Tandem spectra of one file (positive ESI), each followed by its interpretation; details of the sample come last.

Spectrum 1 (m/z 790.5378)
[790.540, 100] [C45H77NO8P+ precursor]  [601.519, 26] [C39H69O4+ loss of C6H8NO4P]  [184.073, 15] [C5H15NO4P+]  [773.532, 3] [C45H76NO7P+•]  [780.550, 2]  [649.510, 2]  [779.541, 2]  [778.542, 2]
Assignment: Best ion formula, uncertain: C45H77NO8P+. tR 330 s.

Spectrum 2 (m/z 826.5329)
[826.537, 100] [C46H78NNaO8P+ precursor]  [767.463, 14] [C43H69NaO8P+ loss of C3H9N]  [643.471, 12]  [621.489, 1]
Assignment: Likely formula C46H78NO8P ([M+Na]+, ion C46H78NNaO8P+). tR 330 s.

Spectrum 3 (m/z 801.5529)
[219.174, 100] [C15H23O+]  [801.550, 54] [C48H73N4O6+ precursor]  [784.524, 42] [C48H70N3O6+ loss of NH3]  [728.463, 13] [C44H62N3O6+ loss of C4H11N]  [203.143, 8] [C14H19O+]  [220.145, 7] [C12H18N3O+]  [798.992, 4]  [672.400, 3]  [220.028, 3]  [566.358, 3]  [219.793, 3]  [616.334, 3]  [560.273, 2]  [219.928, 2]  [163.111, 1]
Assignment: Tentatively Irganox 3114, CC(C)(C)c1cc(Cn2c(=O)n(Cc3cc(C(C)(C)C)c(O)c(C(C)(C)C)c3)c(=O)n(Cc3cc(C(C)(C)C)c(O)c(C(C)(C)C)c3)c2=O)cc(C(C)(C)C)c1O (C48H69N3O6, [M+NH4]+). tR 336 s.
Structure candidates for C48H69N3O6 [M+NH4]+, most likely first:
  Irganox 3114, CC(C)(C)c1cc(Cn2c(=O)n(Cc3cc(C(C)(C)C)c(O)c(C(C)(C)C)c3)c(=O)n(Cc3cc(C(C)(C)C)c(O)c(C(C)(C)C)c3)c2=O)cc(C(C)(C)C)c1O 66%
  not listed 34%

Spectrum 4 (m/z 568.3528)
[551.328, 100] [C34H48O4P+ loss of NH3]  [439.204, 46] [C26H32O4P+ loss of C8H19N]  [495.265, 43] [C30H40O4P+ loss of C4H11N]  [383.139, 13] [C22H24O4P+ loss of C12H27N]  [568.355, 10] [C34H51NO4P+ precursor]  [327.078, 6] [C18H16O4P+]  [385.279, 1]
Assignment: Likely formula C34H47O4P ([M+NH4]+, ion C34H51NO4P+). tR 336 s.
Structure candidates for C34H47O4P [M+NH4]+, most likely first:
  bis(2,4-ditert-butylphenyl) phenyl phosphate, CC(C)(C)c1ccc(OP(=O)(Oc2ccccc2)Oc2ccc(C(C)(C)C)cc2C(C)(C)C)c(C(C)(C)C)c1 22%
  CC(C)(C)c1ccc(OP(=O)(Oc2ccc(C(C)(C)C)cc2)Oc2ccc(C(C)(C)C)cc2C(C)(C)C)cc1 (in silico) 12%
  not listed 66%

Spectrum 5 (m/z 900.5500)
[900.552, 100] [C52H80NNaO8P+ precursor]  [841.477, 14] [C49H71NaO8P+ loss of C3H9N]  [717.487, 13]  [640.546, 1]  [842.531, 1]  [701.552, 1]  [842.571, 1]  [804.556, 1]
Assignment: Probably PC 44:12, C52H80NO8P, as [M+Na]+. tR 338 s.

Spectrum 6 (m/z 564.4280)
[547.402, 100] [C30H59O6S+ loss of NH3]  [564.424, 77] [C30H62NO6S+ precursor]  [120.995, 29] [C3H5O3S+]  [193.018, 25]  [361.203, 15]  [289.180, 13] [C18H25O3+]  [379.206, 9]  [289.198, 6] [C19H29S+]  [211.027, 6] [C6H11O6S+]  [102.982, 5]  [562.623, 4]  [113.134, 3]  [547.341, 3]  [379.231, 3]  [239.154, 2]  [99.122, 2]  [57.068, 1]  [167.181, 1]
Assignment: Tentatively Propanoic acid, 3,3'-sulfonylbis-, didodecyl ester, CCCCCCCCCCCCOC(=O)CCS(=O)(=O)CCC(=O)OCCCCCCCCCCCC or a related isomer (C30H58O6S, [M+NH4]+). tR 352 s.
Structure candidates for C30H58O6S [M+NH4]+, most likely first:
  Propanoic acid, 3,3'-sulfonylbis-, didodecyl ester, CCCCCCCCCCCCOC(=O)CCS(=O)(=O)CCC(=O)OCCCCCCCCCCCC 59%
  not listed 41%

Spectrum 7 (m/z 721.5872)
[184.072, 100] [C5H15NO4P+]  [386.278, 48]  [385.270, 25]  [337.231, 18]  [580.484, 15]  [336.230, 15]  [185.074, 10]  [186.078, 9]  [623.510, 5] [C33H72N2O6P+ loss of C6H10O]
Assignment: A weak lead: PC O-31:1, C39H78NO7P, [M+NH4]+. tR 352 s.

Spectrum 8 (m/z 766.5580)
[577.519, 100] [C37H69O4+ loss of C3H12NO6P]  [766.558, 20] [C40H81NO10P+ precursor]  [749.531, 11] [C40H78O10P+ loss of NH3]  [625.510, 3]
Assignment: Likely formula C40H77O10P ([M+NH4]+, ion C40H81NO10P+). tR 353 s.

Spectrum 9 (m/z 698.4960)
[681.472, 100] [C42H65O7+ loss of NH3]  [698.499, 42] [C42H68NO7+ precursor]  [119.085, 16] [C9H11+]  [413.325, 3]  [547.390, 3]  [663.455, 2]
Assignment: Best ion formula, uncertain: C42H68NO7+. tR 364 s.
Structure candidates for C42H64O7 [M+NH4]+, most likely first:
  CCCCCCCCCCCCCCCCCC(=O)OCC(O)C1OC(c2ccc(C)c(C)c2)OC2COC(c3ccc(C)c(C)c3)OC21 14%
  not listed 86%

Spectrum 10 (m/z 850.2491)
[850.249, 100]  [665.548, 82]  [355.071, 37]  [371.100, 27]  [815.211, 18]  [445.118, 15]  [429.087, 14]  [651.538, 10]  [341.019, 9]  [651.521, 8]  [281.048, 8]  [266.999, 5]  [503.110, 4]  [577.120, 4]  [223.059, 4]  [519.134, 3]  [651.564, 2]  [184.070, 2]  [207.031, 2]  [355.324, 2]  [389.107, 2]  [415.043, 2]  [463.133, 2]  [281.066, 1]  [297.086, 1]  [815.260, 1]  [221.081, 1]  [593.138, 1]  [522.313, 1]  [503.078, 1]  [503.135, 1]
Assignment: Reads as siloxane background ion. A better scan would help confirm this. tR 369 s.

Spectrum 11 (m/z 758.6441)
[184.073, 100] [C5H15NO4P+]  [756.150, 17]  [125.000, 10] [C2H6O4P+]  [184.963, 6]  [496.338, 6]  [86.098, 4]  [185.167, 4]  [575.503, 3]  [502.329, 3]  [520.337, 3]  [478.325, 3]  [184.855, 2]  [166.062, 2]
Assignment: Best ion formula, uncertain: C44H89NO6P+. Another ion of the same compound would help confirm this. tR 375 s.

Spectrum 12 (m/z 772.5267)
[772.527, 100] [C45H75NO7P+ precursor]  [385.273, 38] [C25H37O3+]  [388.258, 19] [C20H39NO4P+]  [631.503, 12]  [508.283, 3] [C27H43NO6P+]  [754.510, 1]  [623.501, 1]  [462.294, 1]  [303.267, 1]  [354.276, 1]
Assignment: Probably PE O-40:9, C45H74NO7P, as [M+H]+. tR 375 s.

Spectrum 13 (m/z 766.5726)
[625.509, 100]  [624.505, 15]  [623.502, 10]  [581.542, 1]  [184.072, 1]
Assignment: Best ion formula, uncertain: C44H81NO7P+. tR 379 s.

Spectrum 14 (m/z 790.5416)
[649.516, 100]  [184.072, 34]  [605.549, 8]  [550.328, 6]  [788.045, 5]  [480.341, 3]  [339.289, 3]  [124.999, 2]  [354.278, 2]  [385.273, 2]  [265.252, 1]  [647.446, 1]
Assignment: Best ion formula, uncertain: C45H77NO8P+. tR 386 s.

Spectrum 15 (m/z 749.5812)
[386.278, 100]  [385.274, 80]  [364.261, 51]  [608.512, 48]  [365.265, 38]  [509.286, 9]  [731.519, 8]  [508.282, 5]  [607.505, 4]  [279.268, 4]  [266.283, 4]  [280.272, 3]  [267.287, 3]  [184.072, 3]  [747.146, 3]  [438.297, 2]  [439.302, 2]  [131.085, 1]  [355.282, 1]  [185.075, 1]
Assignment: Candidate ion formulas, none certain: C40H82N2O8P+ 0.16. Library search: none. tR 390 s.

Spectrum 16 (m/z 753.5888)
[753.586, 100] [C41H83N2NaO6P+ precursor]  [694.515, 24] [C38H74NNaO6P+ loss of C3H9N]  [570.520, 15]  [580.540, 2]  [146.981, 1]  [579.535, 1]
Assignment: Probably SM 36:1;O2, C41H83N2O6P, as [M+Na]+. tR 390 s.

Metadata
Method: positive mode
Run type: pooled QC
Data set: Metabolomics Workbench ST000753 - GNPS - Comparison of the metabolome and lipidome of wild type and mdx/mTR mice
Keywords: Metabolomics Workbench, ST000753, MS analysis
